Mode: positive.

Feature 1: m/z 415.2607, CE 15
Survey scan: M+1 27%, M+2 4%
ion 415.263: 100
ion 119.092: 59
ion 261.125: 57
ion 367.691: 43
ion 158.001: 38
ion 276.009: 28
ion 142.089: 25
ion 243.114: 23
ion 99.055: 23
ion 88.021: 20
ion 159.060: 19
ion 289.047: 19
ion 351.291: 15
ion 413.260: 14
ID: No formula scored well. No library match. Retention time: 675 s.

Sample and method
Acquired on: Waters SYNAPT G2-S
